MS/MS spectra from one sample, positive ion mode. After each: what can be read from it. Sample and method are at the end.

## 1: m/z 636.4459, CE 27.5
(291.1949,1.000) <C18H27O3+>; (81.0704,0.531) <C6H9+>; (275.2003,0.366) <C18H27O2+>; (273.1845,0.249) <C18H25O2+>; (119.0857,0.219) <C9H11+>; (79.0548,0.215) <C6H7+>; (67.0549,0.198) <C5H7+>; (93.0703,0.174) <C7H9+>; (55.0550,0.165) <C4H7+>; (91.0547,0.164) <C7H7+>; (105.0701,0.138) <C8H9+>; (145.1010,0.135) <C11H13+>; (97.1016,0.132) <C7H13+>; (109.0651,0.129) <C7H9O+>; (95.0495,0.127) <C6H7O+>; (83.0861,0.117) <C6H11+>; (107.0859,0.115) <C8H11+>; (95.0859,0.111) <C7H11+>; (293.2103,0.110) <C18H29O3+>; (309.2057,0.110) <C18H29O4+>; (125.0961,0.106) <C8H13O+>; (189.1121,0.099) <C9H17O4+>; (121.1011,0.096) <C9H13+>; (131.0854,0.096) <C10H11+>; (147.0803,0.094) <C10H11O+>; (117.0700,0.093) <C9H9+>; (163.1116,0.088) <C11H15O+>; (133.1011,0.087) <C10H13+>; (123.0804,0.077) <C8H11O+>; (107.0494,0.076) <C7H7O+>; (147.1166,0.068) <C11H15+>; (149.0960,0.066) <C10H13O+>; (121.0648,0.064) <C8H9O+>; (69.0706,0.062) <C5H9+>; (83.0497,0.059) <C5H7O+>; (109.1014,0.058) <C8H13+>
Interpretation: Ion C36H62NO8+, likely [M+NH4]+ of C36H58O8; structure open.

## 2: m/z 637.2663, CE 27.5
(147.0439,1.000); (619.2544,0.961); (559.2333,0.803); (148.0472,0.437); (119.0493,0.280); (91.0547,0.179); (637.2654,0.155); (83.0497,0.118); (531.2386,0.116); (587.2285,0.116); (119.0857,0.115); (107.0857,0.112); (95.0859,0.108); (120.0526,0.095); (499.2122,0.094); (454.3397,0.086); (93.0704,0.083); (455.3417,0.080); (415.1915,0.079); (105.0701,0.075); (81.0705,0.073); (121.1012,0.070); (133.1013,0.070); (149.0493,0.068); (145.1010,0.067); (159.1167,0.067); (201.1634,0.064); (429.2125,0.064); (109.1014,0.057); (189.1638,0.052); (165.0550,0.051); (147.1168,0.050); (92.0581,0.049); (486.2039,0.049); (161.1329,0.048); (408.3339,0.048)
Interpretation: Low-mass fragments fit 159.1167 C12H15+, 145.1010 C11H13+, 133.1013 C10H13+, 121.1012 C9H13+, 119.0857 C9H11+, 109.1014 C8H13+, 107.0857 C8H11+, 105.0701 C8H9+, 95.0859 C7H11+, 93.0704 C7H9+, 91.0547 C7H7+, 83.0497 C5H7O+. Often a marker: 91.0547 (benzyl or tropylium); isomers are possible.

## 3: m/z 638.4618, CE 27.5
(275.2003,1.000) <C18H27O2+>; (293.2105,0.588) <C18H29O3+>; (81.0704,0.251) <C6H9+>; (95.0496,0.208) <C6H7O+>; (93.0703,0.194) <C7H9+>; (119.0857,0.182) <C9H11+>; (67.0549,0.178) <C5H7+>; (79.0548,0.175) <C6H7+>; (105.0702,0.174) <C8H9+>; (163.1115,0.169) <C11H15O+>; (133.1012,0.165) <C10H13+>; (91.0547,0.159) <C7H7+>; (95.0859,0.158) <C7H11+>; (83.0861,0.156) <C6H11+>; (107.0858,0.156) <C8H11+>; (55.0550,0.155) <C4H7+>; (223.1326,0.150) <C13H19O3+>; (149.0959,0.139) <C10H13O+>; (145.1011,0.120) <C11H13+>; (69.0706,0.107) <C5H9+>; (121.1013,0.100) <C9H13+>; (578.2466,0.099); (147.1169,0.090) <C11H15+>; (131.0857,0.089) <C10H11+>; (107.0496,0.083) <C7H7O+>; (257.1893,0.083) <C18H25O+>; (81.0340,0.081) <C5H5O+>; (159.1168,0.070) <C12H15+>; (109.1015,0.065) <C8H13+>; (239.1801,0.056) <C18H23+>; (83.0497,0.053) <C5H7O+>; (97.1015,0.050) <C7H13+>; (125.0960,0.050) <C8H13O+>; (117.0701,0.049) <C9H9+>; (550.2515,0.049); (109.0651,0.048) <C7H9O+>
Interpretation: Ion C36H64NO8+, likely [M+NH4]+ of C36H60O8; structure open.

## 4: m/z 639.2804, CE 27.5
(639.2805,1.000) <precursor>; (449.1961,0.091); (579.2600,0.062) <C34H35N4O5+ loss of C2H4O2>; (464.2210,0.057); (477.1875,0.056); (463.2162,0.055) <C34H27N2+>; (421.2038,0.051); (624.2568,0.050) <C35H36N4O7+•>; (564.2366,0.046); (561.2498,0.038) <C34H33N4O4+ loss of C2H6O3>; (535.2361,0.032); (551.2659,0.031) <C33H35N4O4+ loss of C3H4O3>; (450.2031,0.028) <C25H28N3O5+>; (565.2438,0.028) <C33H33N4O5+ loss of C3H6O2>; (621.2703,0.028) <C36H37N4O6+ loss of H2O>; (435.1717,0.027) <C28H23N2O3+>; (595.2539,0.027) <C34H35N4O6+ loss of C2H4O>; (436.2287,0.022) <C30H30NO2+>; (448.1861,0.021) <C25H26N3O5+>; (407.1847,0.020) <C25H27O5+>; (478.1981,0.020) <C26H28N3O6+>; (475.2149,0.018) <C32H29NO3+•>; (523.2297,0.018); (81.0705,0.017) <C6H9+>; (422.2098,0.015); (434.1667,0.014) <C33H22O+•>; (537.2191,0.014); (67.0550,0.013) <C5H7+>; (536.2405,0.013); (550.2574,0.013); (275.2007,0.012) <C18H27O2+>; (433.2102,0.012) <C23H31NO7+•>; (461.1995,0.012) <C31H27NO3+•>; (533.2095,0.012); (105.0700,0.011) <C8H9+>; (491.2020,0.011)
Interpretation: Ion C36H39N4O7+, likely [M+H]+ of C36H38N4O7; structure open. Likely class: Tetrapyrroles and derivatives.

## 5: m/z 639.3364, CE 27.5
(81.0341,1.000) <C5H5O+>; (211.1326,0.661) <C12H19O3+>; (639.3370,0.562) <precursor>; (193.1222,0.450) <C12H17O2+>; (95.0496,0.307) <C6H7O+>; (81.0705,0.297) <C6H9+>; (91.0547,0.289) <C7H7+>; (105.0702,0.239) <C8H9+>; (67.0550,0.235) <C5H7+>; (267.1588,0.230) <C15H23O4+>; (79.0548,0.227) <C6H7+>; (83.0861,0.220) <C6H11+>; (85.0290,0.204) <C4H5O2+>; (147.1167,0.191) <C11H15+>; (119.0857,0.188) <C9H11+>; (495.2951,0.185) <C27H43O8+>; (83.0497,0.184) <C5H7O+>; (109.0287,0.182) <C6H5O2+>; (93.0704,0.177) <C7H9+>; (621.3260,0.166) <C33H49O11+ loss of H2O>; (55.0550,0.159) <C4H7+>; (175.1117,0.157) <C12H15O+>; (285.1693,0.156) <C15H25O5+>; (477.2841,0.154) <C27H41O7+>; (157.1012,0.142) <C12H13+>; (69.0342,0.139) <C4H5O+>; (111.0443,0.139) <C6H7O2+>; (97.0288,0.138) <C5H5O2+>; (131.0856,0.124) <C10H11+>; (129.0699,0.115) <C10H9+>; (111.0807,0.109) <C7H11O+>; (459.2736,0.109) <C27H39O6+>; (133.1012,0.103) <C10H13+>; (95.0860,0.102) <C7H11+>; (121.1013,0.097) <C9H13+>; (127.0391,0.093) <C6H7O3+>
Interpretation: Best ion formula, uncertain: C33H51O12+.

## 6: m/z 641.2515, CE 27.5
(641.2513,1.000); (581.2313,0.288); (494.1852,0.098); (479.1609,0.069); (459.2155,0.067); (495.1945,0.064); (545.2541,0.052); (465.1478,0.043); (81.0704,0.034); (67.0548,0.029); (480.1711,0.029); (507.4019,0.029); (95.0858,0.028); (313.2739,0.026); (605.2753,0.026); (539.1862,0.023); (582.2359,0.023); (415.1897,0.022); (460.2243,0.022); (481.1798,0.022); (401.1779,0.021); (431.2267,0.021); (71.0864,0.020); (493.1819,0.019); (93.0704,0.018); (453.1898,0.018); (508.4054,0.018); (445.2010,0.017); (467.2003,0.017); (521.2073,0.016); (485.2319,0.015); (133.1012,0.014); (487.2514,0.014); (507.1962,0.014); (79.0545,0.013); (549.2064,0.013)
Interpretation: Mass differences fit C2H4O2 to 581.2313, C6H10O4 to 495.1945. Low-mass fragments fit 95.0858 C7H11+, 93.0704 C7H9+, 81.0704 C6H9+.

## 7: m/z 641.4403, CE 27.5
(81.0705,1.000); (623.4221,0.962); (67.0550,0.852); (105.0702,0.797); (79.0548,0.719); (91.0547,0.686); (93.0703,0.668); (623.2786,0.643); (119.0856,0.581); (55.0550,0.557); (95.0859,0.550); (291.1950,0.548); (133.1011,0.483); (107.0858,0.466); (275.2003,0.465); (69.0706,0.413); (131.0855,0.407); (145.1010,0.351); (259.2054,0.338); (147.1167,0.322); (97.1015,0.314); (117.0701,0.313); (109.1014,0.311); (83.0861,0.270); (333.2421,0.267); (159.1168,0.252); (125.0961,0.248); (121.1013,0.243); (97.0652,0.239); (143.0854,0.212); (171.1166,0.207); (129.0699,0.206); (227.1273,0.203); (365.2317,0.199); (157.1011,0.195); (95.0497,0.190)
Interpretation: Low-mass fragments fit 171.1166 C13H15+, 159.1168 C12H15+, 157.1011 C12H13+, 147.1167 C11H15+, 145.1010 C11H13+, 143.0854 C11H11+, 133.1011 C10H13+, 131.0855 C10H11+, 129.0699 C10H9+, 125.0961 C8H13O+, 121.1013 C9H13+, 119.0856 C9H11+, 117.0701 C9H9+, 109.1014 C8H13+, 107.0858 C8H11+, 105.0702 C8H9+, 97.1015 C7H13+, 97.0652 C6H9O+, 95.0859 C7H11+, 95.0497 C6H7O+, 93.0703 C7H9+, 91.0547 C7H7+, 83.0861 C6H11+, 79.0548 C6H7+. Often a marker: 91.0547 (benzyl or tropylium); isomers are possible.

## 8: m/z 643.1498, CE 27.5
(319.0444,1.000) <C15H11O8+>; (85.0289,0.163) <C4H5O2+>; (481.0975,0.109) <C21H21O13+>; (153.0181,0.072) <C7H5O4+>; (69.0342,0.058) <C4H5O+>; (97.0288,0.054) <C5H5O2+>; (245.0443,0.038); (127.0390,0.037); (273.0388,0.036); (165.0545,0.034); (145.0494,0.030); (165.0181,0.030); (81.0340,0.029); (61.0292,0.023); (109.0287,0.023); (123.0441,0.022); (217.0493,0.022); (329.1749,0.022); (111.0079,0.016); (147.1166,0.016); (57.0343,0.015); (311.1635,0.015); (463.2111,0.015); (481.2097,0.015); (137.0234,0.013); (151.0388,0.013); (175.1477,0.013); (119.0856,0.012); (173.1326,0.012); (320.0475,0.012); (437.1959,0.012); (99.0444,0.011); (133.1010,0.011); (135.1168,0.011); (177.0548,0.011); (285.1477,0.011)
Interpretation: Likely Myricetin 3,3'-digalactoside, O=c1c(OC2OC(CO)C(O)C(O)C2O)c(-c2cc(O)c(O)c(OC3OC(CO)C(O)C(O)C3O)c2)oc2cc(O)cc(O)c12 or a close isomer (C27H30O18, [M+H]+). Likely class: Flavonoids.

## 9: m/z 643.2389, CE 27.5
(583.2180,1.000) <C32H31N4O7+ loss of C2H4O2>; (643.2386,0.807) <precursor>; (441.1923,0.366); (555.2233,0.334) <C31H31N4O6+ loss of C3H4O3>; (467.1709,0.268); (453.1522,0.175) <C23H23N3O7+•>; (468.1782,0.159); (439.1355,0.153); (469.1875,0.140); (481.1458,0.132); (615.2441,0.130) <C33H35N4O8+ loss of CO>; (496.1712,0.126) <C25H26N3O8+>; (425.1624,0.121); (426.1688,0.096); (584.2206,0.088); (411.1444,0.058); (454.1584,0.049); (440.1916,0.043); (482.1542,0.041); (412.1526,0.039); (452.1424,0.033); (527.2328,0.031); (514.2249,0.030); (438.1308,0.027); (509.1813,0.026); (442.1949,0.025); (497.1803,0.025); (427.1761,0.024); (495.1671,0.024); (413.1605,0.023); (424.1620,0.023); (556.2289,0.023); (410.1358,0.022); (423.1475,0.019); (587.2493,0.019); (428.1858,0.018)
Interpretation: Best ion formula, uncertain: C34H35N4O9+.

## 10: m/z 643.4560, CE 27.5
(291.1951,1.000) <C18H27O3+>; (109.0651,0.627) <C7H9O+>; (67.0550,0.536) <C5H7+>; (95.0495,0.474) <C6H7O+>; (81.0705,0.457) <C6H9+>; (135.0804,0.441) <C9H11O+>; (625.4457,0.387) <C39H61O6+ loss of H2O>; (335.2577,0.372) <C21H35O3+>; (93.0704,0.367) <C7H9+>; (273.1847,0.365) <C18H25O2+>; (79.0549,0.348) <C6H7+>; (91.0548,0.313) <C7H7+>; (113.0600,0.269) <C6H9O2+>; (95.0860,0.268) <C7H11+>; (107.0859,0.258) <C8H11+>; (105.0702,0.230) <C8H9+>; (57.0343,0.209) <C3H5O+>; (131.0856,0.171) <C10H11+>; (55.0551,0.146) <C4H7+>; (145.1007,0.135) <C11H13+>; (365.2320,0.130) <C21H33O5+>; (119.0857,0.127) <C9H11+>; (121.1013,0.126) <C9H13+>; (107.0496,0.120) <C7H7O+>; (117.0701,0.118) <C9H9+>; (217.1586,0.118) <C15H21O+>; (109.1014,0.117) <C8H13+>; (69.0706,0.114) <C5H9+>; (135.1168,0.112) <C10H15+>; (133.1013,0.109) <C10H13+>; (85.0654,0.104) <C5H9O+>; (161.0961,0.093) <C11H13O+>; (159.1174,0.092) <C12H15+>; (147.1167,0.081) <C11H15+>; (55.0187,0.078) <C3H3O+>; (157.1008,0.075) <C12H13+>
Interpretation: Best ion formula, uncertain: C39H63O7+.

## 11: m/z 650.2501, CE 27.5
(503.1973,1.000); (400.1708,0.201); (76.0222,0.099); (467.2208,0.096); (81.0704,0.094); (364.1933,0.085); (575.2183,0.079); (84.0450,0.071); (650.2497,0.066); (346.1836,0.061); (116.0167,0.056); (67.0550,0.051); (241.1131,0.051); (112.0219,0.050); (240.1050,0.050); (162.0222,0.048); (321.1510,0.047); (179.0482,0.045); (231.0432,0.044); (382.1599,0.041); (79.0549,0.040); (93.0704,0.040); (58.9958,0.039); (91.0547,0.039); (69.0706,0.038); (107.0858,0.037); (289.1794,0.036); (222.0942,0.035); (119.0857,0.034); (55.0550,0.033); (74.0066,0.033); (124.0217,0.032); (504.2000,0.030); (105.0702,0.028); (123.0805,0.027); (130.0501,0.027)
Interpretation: Ranked ion formulas (unconfirmed): C32H41N3NaO8S+ 0.09. Low-mass fragments fit 84.0450 C4H6NO+, 81.0704 C6H9+.

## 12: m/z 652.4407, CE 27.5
(291.1950,1.000) <C18H27O3+>; (163.0389,0.828) <C9H7O3+>; (81.0705,0.493) <C6H9+>; (273.1847,0.295) <C18H25O2+>; (164.0422,0.261); (119.0857,0.231) <C9H11+>; (79.0548,0.222) <C6H7+>; (93.0703,0.191) <C7H9+>; (67.0549,0.186) <C5H7+>; (135.0440,0.183) <C8H7O2+>; (107.0858,0.179) <C8H11+>; (95.0860,0.175) <C7H11+>; (55.0550,0.165) <C4H7+>; (105.0701,0.164) <C8H9+>; (91.0546,0.156) <C7H7+>; (145.1010,0.156) <C11H13+>; (97.1015,0.145) <C7H13+>; (83.0497,0.131) <C5H7O+>; (95.0496,0.129) <C6H7O+>; (454.3392,0.124) <C22H48NO8+>; (125.0962,0.122) <C8H13O+>; (145.0283,0.118) <C9H5O2+>; (121.1014,0.110) <C9H13+>; (131.0856,0.110) <C10H11+>; (189.1122,0.105) <C9H17O4+>; (69.0706,0.104) <C5H9+>; (83.0861,0.104) <C6H11+>; (123.0806,0.101) <C8H11O+>; (309.2052,0.101) <C18H29O4+>; (133.1013,0.096) <C10H13+>; (107.0495,0.091) <C7H7O+>; (163.1115,0.089) <C11H15O+>; (117.0700,0.088) <C9H9+>; (147.0803,0.088) <C10H11O+>; (109.0650,0.081) <C7H9O+>; (159.1169,0.080) <C12H15+>
Interpretation: Ion C36H62NO9+, likely [M+NH4]+ of C36H58O9; structure open.

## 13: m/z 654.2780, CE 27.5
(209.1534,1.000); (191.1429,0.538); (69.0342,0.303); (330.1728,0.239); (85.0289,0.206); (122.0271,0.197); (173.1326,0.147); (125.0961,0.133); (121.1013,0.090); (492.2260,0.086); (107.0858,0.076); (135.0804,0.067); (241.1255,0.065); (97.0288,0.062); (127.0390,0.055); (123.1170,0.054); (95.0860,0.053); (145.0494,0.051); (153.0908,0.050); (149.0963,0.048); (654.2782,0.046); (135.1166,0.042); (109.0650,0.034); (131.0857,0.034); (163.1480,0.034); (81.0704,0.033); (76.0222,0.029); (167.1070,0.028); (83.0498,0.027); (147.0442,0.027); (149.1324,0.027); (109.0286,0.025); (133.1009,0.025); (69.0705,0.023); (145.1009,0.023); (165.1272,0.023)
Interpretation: Mass differences fit C12H20O10 to 330.1728. Low-mass fragments fit 173.1326 C13H17+, 145.0494 C6H9O4+, 135.0804 C9H11O+, 127.0390 C6H7O3+, 125.0961 C8H13O+, 123.1170 C9H15+, 121.1013 C9H13+, 107.0858 C8H11+, 97.0288 C5H5O2+, 95.0860 C7H11+, 85.0289 C4H5O2+.

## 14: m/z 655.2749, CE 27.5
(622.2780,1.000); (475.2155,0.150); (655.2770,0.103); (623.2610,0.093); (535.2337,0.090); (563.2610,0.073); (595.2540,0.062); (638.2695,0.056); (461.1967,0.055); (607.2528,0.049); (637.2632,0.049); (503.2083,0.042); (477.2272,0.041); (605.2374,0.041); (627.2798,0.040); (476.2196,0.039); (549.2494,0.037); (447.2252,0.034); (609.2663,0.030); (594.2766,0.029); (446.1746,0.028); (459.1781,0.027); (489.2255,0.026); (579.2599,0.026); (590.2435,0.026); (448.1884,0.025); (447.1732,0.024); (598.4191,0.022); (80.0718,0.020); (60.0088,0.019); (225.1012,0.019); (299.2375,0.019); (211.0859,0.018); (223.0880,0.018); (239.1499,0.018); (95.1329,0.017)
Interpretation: Best ion formula, uncertain: C36H39N4O8+.

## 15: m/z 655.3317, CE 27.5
(81.0341,1.000) <C5H5O+>; (67.0550,0.628) <C5H7+>; (211.1328,0.518) <C12H19O3+>; (193.1223,0.496) <C12H17O2+>; (91.0547,0.480) <C7H7+>; (81.0705,0.465) <C6H9+>; (79.0549,0.445) <C6H7+>; (97.0288,0.375) <C5H5O2+>; (69.0342,0.327) <C4H5O+>; (95.0496,0.326) <C6H7O+>; (93.0704,0.305) <C7H9+>; (105.0702,0.299) <C8H9+>; (55.0551,0.292) <C4H7+>; (85.0289,0.291) <C4H5O2+>; (83.0497,0.263) <C5H7O+>; (119.0857,0.256) <C9H11+>; (109.1014,0.238) <C8H13+>; (83.0861,0.232) <C6H11+>; (95.0861,0.221) <C7H11+>; (655.3303,0.219) <precursor>; (107.0857,0.210) <C8H11+>; (147.1166,0.206) <C11H15+>; (57.0343,0.186) <C3H5O+>; (267.1587,0.181) <C15H23O4+>; (121.1013,0.178) <C9H13+>; (107.0494,0.174) <C7H7O+>; (175.1117,0.161) <C12H15O+>; (69.0705,0.158) <C5H9+>; (111.0444,0.155) <C6H7O2+>; (133.1013,0.155) <C10H13+>; (131.0853,0.149) <C10H11+>; (109.0288,0.141) <C6H5O2+>; (111.0807,0.137) <C7H11O+>; (163.1114,0.136) <C11H15O+>; (439.2676,0.134); (129.0700,0.133) <C10H9+>
Interpretation: Best ion formula, uncertain: C33H51O13+.

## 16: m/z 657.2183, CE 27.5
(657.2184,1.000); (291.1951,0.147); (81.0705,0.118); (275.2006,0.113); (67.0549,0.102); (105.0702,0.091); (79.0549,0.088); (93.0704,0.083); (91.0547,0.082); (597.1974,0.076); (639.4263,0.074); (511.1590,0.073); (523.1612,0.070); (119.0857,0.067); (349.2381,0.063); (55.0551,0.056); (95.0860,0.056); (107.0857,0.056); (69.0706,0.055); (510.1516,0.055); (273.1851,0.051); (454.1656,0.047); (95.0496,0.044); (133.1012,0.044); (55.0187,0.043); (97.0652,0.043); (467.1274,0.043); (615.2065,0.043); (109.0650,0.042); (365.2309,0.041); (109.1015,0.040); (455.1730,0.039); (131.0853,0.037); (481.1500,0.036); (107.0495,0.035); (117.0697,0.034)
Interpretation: Ranked ion formulas (unconfirmed): C33H37O14+ 0.33. Mass differences fit C2H4O2 to 597.1974. Low-mass fragments fit 133.1012 C10H13+, 131.0853 C10H11+, 119.0857 C9H11+, 117.0697 C9H9+, 109.1015 C8H13+, 109.0650 C7H9O+, 107.0857 C8H11+, 107.0495 C7H7O+, 105.0702 C8H9+, 97.0652 C6H9O+, 95.0860 C7H11+, 95.0496 C6H7O+, 93.0704 C7H9+, 91.0547 C7H7+, 81.0705 C6H9+. Often a marker: 91.0547 (benzyl or tropylium); isomers are possible.
